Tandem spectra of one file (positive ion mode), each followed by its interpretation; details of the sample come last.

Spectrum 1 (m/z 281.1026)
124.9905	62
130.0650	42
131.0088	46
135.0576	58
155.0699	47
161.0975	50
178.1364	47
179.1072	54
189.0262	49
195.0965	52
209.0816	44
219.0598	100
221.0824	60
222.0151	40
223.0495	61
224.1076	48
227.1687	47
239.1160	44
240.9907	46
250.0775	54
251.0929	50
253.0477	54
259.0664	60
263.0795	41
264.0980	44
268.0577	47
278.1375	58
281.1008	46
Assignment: Best ion formula, uncertain: C14H17O6+. May be an in-source fragment. Some main peaks are unassigned, so the spectrum may be mixed. RT 2.3 min.

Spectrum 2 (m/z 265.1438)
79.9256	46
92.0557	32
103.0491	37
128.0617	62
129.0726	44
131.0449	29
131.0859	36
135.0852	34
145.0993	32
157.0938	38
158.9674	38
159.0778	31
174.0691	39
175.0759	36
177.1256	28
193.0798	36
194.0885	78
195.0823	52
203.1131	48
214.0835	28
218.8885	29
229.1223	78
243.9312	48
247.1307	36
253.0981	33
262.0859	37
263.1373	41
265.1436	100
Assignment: The ion is C15H21O4+. Some main peaks are unassigned, so the spectrum may be mixed. RT 2.6 min.

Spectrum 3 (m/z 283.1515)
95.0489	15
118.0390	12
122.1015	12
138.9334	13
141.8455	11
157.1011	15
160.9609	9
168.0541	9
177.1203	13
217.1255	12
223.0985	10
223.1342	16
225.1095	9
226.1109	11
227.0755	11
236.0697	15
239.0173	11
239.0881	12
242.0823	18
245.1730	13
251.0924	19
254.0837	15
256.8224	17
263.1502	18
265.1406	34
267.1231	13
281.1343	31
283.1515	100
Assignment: Best ion formula, uncertain: C15H23O5+. Another ion of the same compound would help confirm this. Some main peaks are unassigned, so the spectrum may be mixed. RT 2.5 min.

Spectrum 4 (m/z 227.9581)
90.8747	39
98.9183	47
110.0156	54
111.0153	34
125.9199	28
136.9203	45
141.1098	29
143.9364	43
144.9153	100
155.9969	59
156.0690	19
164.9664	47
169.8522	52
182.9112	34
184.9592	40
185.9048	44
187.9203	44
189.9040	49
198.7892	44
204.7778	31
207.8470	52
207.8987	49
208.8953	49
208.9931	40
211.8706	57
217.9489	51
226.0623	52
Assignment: Reads as inorganic or metal-containing ion. RT 0.2 min.

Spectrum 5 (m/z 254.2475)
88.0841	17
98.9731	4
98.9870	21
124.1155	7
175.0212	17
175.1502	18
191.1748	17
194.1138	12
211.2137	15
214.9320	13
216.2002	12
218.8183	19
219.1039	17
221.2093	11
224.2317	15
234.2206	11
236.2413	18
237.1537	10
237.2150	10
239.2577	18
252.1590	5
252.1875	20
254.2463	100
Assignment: Best ion formula, uncertain: C16H32NO+. Another ion of the same compound would help confirm this. Some main peaks are unassigned, so the spectrum may be mixed. RT 4.9 min.

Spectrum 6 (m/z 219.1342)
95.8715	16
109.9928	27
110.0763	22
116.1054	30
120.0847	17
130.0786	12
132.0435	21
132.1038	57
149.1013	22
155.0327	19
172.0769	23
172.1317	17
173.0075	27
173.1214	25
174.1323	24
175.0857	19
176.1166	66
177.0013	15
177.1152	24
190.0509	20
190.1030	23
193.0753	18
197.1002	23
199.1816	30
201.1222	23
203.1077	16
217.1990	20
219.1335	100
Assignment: Best ion formula, uncertain: C9H19N2O4+. This scan alone may not settle the call. Some main peaks are unassigned, so the spectrum may be mixed. RT 0.4 min.

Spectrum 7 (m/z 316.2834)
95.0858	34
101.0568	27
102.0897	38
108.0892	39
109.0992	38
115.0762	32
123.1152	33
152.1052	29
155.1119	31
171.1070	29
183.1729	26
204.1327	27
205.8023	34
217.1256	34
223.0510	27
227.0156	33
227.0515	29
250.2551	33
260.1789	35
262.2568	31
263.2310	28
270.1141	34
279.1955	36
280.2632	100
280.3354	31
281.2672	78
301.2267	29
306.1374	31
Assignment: Best ion formula, uncertain: C18H38NO3+. Some main peaks are unassigned, so the spectrum may be mixed. RT 4.8 min.

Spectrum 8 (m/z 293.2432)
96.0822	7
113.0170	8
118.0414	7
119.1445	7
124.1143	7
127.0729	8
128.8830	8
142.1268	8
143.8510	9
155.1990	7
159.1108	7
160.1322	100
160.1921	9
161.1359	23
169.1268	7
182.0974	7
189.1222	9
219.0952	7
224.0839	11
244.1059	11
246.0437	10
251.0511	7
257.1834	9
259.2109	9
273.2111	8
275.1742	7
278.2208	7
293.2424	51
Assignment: [M+H]+ of C14H32N2O4; best candidate, uncertain: Edetol, CC(O)CN(CCN(CC(C)O)CC(C)O)CC(C)O. RT 4.6 min.
Chance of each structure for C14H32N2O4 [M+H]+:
- Edetol, CC(O)CN(CCN(CC(C)O)CC(C)O)CC(C)O (61%)
- OCCCN(CCCO)CCN(CCCO)CCCO (6%)
- not listed (33%)
Fragment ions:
- m/z 96.0822 C6H10N+
- m/z 160.1322 C8H18NO2+
- m/z 293.2424 C14H33N2O4+ (precursor)

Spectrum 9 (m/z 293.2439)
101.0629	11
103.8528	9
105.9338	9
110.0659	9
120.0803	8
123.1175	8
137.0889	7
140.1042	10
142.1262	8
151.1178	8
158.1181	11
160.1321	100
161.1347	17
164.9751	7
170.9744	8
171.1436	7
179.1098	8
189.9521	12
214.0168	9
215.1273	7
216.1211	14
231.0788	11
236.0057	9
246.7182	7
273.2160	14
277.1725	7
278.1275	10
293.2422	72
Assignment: [M+H]+ of C14H32N2O4; best candidate, uncertain: Edetol, CC(O)CN(CCN(CC(C)O)CC(C)O)CC(C)O. RT 2.8 min.
Chance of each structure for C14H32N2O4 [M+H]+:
- Edetol, CC(O)CN(CCN(CC(C)O)CC(C)O)CC(C)O (61%)
- OCCCN(CCCO)CCN(CCCO)CCCO (13%)
- not listed (26%)
Fragment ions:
- m/z 120.0803 C8H10N+
- m/z 123.1175 C9H15+
- m/z 158.1181 C8H16NO2+
- m/z 160.1321 C8H18NO2+
- m/z 293.2422 C14H33N2O4+ (precursor)

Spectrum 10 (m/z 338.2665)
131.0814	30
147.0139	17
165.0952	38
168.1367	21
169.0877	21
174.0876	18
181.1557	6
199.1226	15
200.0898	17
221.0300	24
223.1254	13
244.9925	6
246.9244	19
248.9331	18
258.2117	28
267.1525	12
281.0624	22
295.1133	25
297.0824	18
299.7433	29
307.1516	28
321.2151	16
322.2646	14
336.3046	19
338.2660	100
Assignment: Best ion formula, uncertain: C18H37NNaO3+. Another ion of the same compound would help confirm this. Some main peaks are unassigned, so the spectrum may be mixed. RT 4.9 min.

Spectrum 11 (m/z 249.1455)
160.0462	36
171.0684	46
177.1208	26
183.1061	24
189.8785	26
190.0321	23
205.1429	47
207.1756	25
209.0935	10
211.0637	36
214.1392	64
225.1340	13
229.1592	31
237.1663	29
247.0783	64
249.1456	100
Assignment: Best ion formula, uncertain: C13H22NaO3+. Another ion of the same compound would help confirm this. Some main peaks are unassigned, so the spectrum may be mixed. RT 5.3 min.

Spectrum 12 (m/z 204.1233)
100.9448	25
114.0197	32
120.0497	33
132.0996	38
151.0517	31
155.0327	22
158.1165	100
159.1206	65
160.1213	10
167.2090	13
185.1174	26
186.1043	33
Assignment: Best ion formula, uncertain: C9H18NO4+. This scan alone may not settle the call. Some main peaks are unassigned, so the spectrum may be mixed. RT 2.7 min.

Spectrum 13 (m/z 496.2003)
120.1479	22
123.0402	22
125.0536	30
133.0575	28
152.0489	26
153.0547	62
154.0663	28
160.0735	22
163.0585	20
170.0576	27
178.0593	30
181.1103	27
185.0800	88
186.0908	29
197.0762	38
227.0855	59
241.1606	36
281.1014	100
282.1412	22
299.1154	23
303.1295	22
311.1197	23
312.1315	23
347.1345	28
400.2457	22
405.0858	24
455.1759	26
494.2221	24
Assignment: Best ion formula, uncertain: C20H34NO13+. RT 2.2 min.
Fragment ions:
- m/z 152.0489 C11H6N+
- m/z 153.0547 C8H9O3+
- m/z 154.0663 C11H8N+
- m/z 185.0800 C9H13O4+
- m/z 186.0908 C12H12NO+
- m/z 227.0855 C18H11+
- m/z 241.1606 C17H21O+
- m/z 303.1295 C10H23O10+
- m/z 312.1315 C11H22NO9+
- m/z 347.1345 C15H23O9+
- m/z 455.1759 C18H31O13+

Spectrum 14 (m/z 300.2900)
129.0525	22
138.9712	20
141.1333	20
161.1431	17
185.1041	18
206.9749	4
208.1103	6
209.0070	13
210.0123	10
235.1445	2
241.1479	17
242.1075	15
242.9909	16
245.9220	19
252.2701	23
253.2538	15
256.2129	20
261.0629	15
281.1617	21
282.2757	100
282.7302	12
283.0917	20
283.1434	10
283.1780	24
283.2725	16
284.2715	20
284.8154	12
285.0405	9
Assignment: Best ion formula, uncertain: C18H38NO2+. Some main peaks are unassigned, so the spectrum may be mixed. RT 5.5 min.

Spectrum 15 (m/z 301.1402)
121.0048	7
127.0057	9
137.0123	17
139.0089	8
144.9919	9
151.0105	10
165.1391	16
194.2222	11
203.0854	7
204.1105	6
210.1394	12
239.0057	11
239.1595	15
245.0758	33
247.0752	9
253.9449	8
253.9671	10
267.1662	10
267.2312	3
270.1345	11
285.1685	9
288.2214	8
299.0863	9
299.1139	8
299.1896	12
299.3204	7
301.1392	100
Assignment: Best ion formula, uncertain: C16H22NaO4+. Another ion of the same compound would help confirm this. Some main peaks are unassigned, so the spectrum may be mixed. RT 6.4 min.

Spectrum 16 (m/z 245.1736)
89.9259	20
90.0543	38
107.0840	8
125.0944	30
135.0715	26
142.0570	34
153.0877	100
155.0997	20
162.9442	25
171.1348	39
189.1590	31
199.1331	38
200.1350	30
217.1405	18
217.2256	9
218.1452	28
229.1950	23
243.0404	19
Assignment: Best ion formula, uncertain: C13H25O4+. This scan alone may not settle the call. Some main peaks are unassigned, so the spectrum may be mixed. RT 5.8 min.

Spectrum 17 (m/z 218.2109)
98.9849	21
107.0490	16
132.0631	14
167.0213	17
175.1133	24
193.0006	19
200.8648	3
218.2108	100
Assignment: Best ion formula, uncertain: C12H28NO2+. RT 3.2 min.

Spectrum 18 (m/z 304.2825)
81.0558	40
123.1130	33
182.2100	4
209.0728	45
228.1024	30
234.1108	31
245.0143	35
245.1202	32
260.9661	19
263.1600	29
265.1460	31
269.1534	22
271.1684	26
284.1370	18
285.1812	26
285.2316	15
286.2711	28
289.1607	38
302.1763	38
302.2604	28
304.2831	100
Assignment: Best ion formula, uncertain: C17H38NO3+. This scan alone may not settle the call. Some main peaks are unassigned, so the spectrum may be mixed. RT 5.0 min.

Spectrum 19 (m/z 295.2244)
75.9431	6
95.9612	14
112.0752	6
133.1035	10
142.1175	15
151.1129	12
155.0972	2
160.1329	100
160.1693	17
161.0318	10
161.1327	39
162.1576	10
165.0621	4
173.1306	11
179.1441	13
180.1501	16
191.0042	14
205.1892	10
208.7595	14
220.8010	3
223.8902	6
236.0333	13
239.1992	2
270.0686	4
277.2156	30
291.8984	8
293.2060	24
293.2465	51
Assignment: Best ion formula, uncertain: C18H31O3+. This scan alone may not settle the call. Some main peaks are unassigned, so the spectrum may be mixed. RT 6.2 min.

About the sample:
Sample origin: Homo sapiens
Mass spectrometer: maXis
This injection: extract: ethanol-water (1:1); material: skin swab; method: electrospray ionization (positive), C18 reverse phase, maXis Impact; clinical group: healthy
Dataset: 3D molecular analysis of skin surface -man -Woman. MS/MS Data
